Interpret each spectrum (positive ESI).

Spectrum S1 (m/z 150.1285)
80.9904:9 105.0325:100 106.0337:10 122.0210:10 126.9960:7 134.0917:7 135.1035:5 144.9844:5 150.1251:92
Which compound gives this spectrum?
Tentative composition C10H16N+. Elutes at 0.8 min.

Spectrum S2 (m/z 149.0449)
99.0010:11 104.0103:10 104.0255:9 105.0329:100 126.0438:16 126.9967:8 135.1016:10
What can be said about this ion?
Tentative formulas, best first: C6H5N4O+ (34% of fragment height). Elutes at 1.7 min.

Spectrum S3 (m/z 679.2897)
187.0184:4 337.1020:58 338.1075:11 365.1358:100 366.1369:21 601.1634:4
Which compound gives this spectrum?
Tentative formulas, best first: C29H47N2O16+ (66% of fragment height). Elutes at 1.9 min.

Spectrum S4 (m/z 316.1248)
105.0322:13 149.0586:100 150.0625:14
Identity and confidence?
No confident match or formula. Elutes at 2.5 min.

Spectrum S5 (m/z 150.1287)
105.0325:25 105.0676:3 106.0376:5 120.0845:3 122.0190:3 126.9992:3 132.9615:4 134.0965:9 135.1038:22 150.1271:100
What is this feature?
Tentative composition C10H16N+. Elutes at 2.9 min.

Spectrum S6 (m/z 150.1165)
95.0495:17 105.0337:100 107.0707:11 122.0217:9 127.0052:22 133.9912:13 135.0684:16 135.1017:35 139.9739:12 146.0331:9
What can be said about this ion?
Unknown. Elutes at 4.1 min.

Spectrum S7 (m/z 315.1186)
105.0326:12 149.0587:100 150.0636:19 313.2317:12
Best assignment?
Tentative formulas, best first: C13H19N2O7+ (49% of fragment height). Elutes at 5.6 min.

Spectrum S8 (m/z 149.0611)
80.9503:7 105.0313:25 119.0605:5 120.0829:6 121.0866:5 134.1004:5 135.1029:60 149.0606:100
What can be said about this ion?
Unassigned. Elutes at 6.1 min.

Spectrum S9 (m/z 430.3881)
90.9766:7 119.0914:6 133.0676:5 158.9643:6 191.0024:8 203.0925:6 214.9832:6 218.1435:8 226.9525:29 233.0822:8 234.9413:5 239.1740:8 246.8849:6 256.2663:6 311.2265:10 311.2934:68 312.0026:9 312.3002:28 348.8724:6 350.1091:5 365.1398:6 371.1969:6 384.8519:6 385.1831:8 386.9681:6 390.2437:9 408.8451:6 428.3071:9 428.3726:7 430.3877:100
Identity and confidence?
Tentative composition C25H52NO4+. Elutes at 6.8 min.

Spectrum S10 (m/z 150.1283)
79.0557:1 105.0326:1 120.0792:2 134.0963:3[C9H12N+] 135.1039:22[C9H13N+•] 136.1066:2 150.1270:100[C10H16N+ precursor]
Best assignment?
Tentative composition C10H16N+. Confidence 0.90. Elutes at 6.8 min.

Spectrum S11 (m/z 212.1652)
84.0842:8 130.0861:100[C6H12NO2+] 131.0857:5[C10H11+] 153.1634:4[C11H21+] 164.9296:5 170.1897:9 171.0891:6 190.0919:7 195.1205:8 212.1620:25[C12H22NO2+ precursor]
Best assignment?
C12H22NO2+; most likely C12H21NO2 as [M+H]+. No structure assigned. A better scan would help confirm this. Confidence 0.83. Elutes at 7.9 min.

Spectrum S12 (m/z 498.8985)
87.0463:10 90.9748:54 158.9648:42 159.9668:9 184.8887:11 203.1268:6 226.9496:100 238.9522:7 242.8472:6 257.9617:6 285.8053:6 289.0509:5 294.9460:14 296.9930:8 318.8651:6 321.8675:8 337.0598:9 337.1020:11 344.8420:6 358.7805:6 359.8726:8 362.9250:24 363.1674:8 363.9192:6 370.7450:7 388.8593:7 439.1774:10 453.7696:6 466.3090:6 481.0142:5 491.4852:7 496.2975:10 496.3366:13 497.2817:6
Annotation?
Reads as inorganic or metal-containing ion. Confidence 0.65. Elutes at 8.2 min.

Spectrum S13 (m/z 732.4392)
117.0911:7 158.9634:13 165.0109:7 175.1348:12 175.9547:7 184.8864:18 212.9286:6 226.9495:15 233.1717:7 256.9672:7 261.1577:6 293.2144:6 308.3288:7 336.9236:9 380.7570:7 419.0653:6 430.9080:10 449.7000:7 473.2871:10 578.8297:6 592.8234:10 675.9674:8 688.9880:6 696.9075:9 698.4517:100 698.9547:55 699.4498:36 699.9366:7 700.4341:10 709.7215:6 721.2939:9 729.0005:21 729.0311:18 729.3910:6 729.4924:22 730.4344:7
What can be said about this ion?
Mass differences fit H2S to 698.4517. Small ions: 117.0911 C6H13O2+. Elutes at 8.4 min.

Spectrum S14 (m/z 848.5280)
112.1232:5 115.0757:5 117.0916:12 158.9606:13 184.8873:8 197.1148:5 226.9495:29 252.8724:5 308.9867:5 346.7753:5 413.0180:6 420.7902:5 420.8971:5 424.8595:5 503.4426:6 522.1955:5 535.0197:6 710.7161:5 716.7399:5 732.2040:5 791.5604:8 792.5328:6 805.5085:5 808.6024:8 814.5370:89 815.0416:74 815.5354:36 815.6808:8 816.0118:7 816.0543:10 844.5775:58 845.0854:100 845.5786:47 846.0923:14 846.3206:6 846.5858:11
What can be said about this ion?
Mass differences fit H2S to 814.5370. Small ions: 117.0916 C6H13O2+, 115.0757 C6H11O2+. Elutes at 9.1 min.

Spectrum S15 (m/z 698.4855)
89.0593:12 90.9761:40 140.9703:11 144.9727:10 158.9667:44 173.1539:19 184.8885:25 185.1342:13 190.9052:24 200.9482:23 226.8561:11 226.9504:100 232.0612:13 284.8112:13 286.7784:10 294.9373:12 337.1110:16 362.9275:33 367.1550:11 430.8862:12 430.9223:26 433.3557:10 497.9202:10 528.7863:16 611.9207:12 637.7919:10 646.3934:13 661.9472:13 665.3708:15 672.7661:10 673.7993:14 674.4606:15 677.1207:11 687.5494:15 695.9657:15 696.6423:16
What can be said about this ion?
Small ions: 173.1539 C10H21O2+, 89.0593 C4H9O2+. Elutes at 9.2 min.

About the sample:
Mass spectrometer: maXis
Sample: run type: blank
Project: Danone fermentation study
